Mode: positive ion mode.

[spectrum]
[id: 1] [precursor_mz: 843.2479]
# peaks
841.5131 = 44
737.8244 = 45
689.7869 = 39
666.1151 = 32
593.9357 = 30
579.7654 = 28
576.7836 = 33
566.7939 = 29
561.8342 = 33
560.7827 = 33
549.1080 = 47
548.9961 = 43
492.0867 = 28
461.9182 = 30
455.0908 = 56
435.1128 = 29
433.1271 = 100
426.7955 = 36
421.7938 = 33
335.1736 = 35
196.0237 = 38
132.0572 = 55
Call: Ion formula probably C44H44N4NaO8S2+. Another ion of the same compound would help confirm this. It comes off at 5.0 min.

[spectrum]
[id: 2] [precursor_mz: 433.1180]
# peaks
433.1180 = 43 (precursor)
411.8223 = 13
396.3870 = 13
390.1114 = 16 (C21H21NNaO3S+ (loss of HNCO))
388.1169 = 13
387.1021 = 14
288.0494 = 16
287.0474 = 15
286.1208 = 18
286.0506 = 100
285.0647 = 14
268.0438 = 28
254.0721 = 9
242.0511 = 16
225.1642 = 15
219.0656 = 20
218.0656 = 27 (C12H12NOS+)
206.1554 = 18
200.9109 = 19
132.0458 = 20 (C8H6NO+)
107.0885 = 27
101.0006 = 13
Call: Tentatively CC1(C)SC2c3ccccc3C(=O)N2C1C(=O)NC(Cc1ccccc1)C(=O)O or a related isomer (C22H22N2O4S, [M+Na]+). Another ion of the same compound would help confirm this. (p = 0.63). It comes off at 5.0 min.

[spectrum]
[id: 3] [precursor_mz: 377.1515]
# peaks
317.0105 = 13
277.0102 = 22
267.1224 = 9 (C18H19S+)
246.0528 = 15
243.1175 = 9 (C11H19N2O2S+)
221.0704 = 9
220.0606 = 19 (C11H10NO4+)
219.0803 = 21
219.0244 = 12 (C10H7N2O2S+)
218.0639 = 100 (C12H12NOS+)
203.8812 = 12
190.1385 = 13
190.0535 = 20 (C7H12NO3S+)
187.0826 = 15
168.0769 = 15
160.0739 = 16
146.9563 = 12
133.0448 = 14 (C4H9N2OS+)
132.0481 = 26 (C5H10NOS+)
123.0358 = 10
122.0334 = 19
95.0869 = 20 (C7H11+)
Call: [M+H]+ of C19H24N2O4S, probably COc1ccc2c(c1OC)C(=O)N1C(C(=O)NC3CCCCC3)CSC21. This scan alone may not settle the call. (p = 0.70). It comes off at 5.0 min.
Candidates for C19H24N2O4S [M+H]+, with the chance of each: COc1ccc2c(c1OC)C(=O)N1C(C(=O)NC3CCCCC3)CSC21, p=0.70; not listed, p=0.30

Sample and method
Instrument: maXis
Study design: Spectral library of NIH Natural Product Library compounds, each acquired as a single pure compound at 10 µM in methanol by LC-MS/MS. There is no biological comparison; the runs serve as reference spectra.
Method: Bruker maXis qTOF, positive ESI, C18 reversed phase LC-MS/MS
Run type: standard
Material: natural product library compound MLS001146619
Study: NIH Natural Products Library
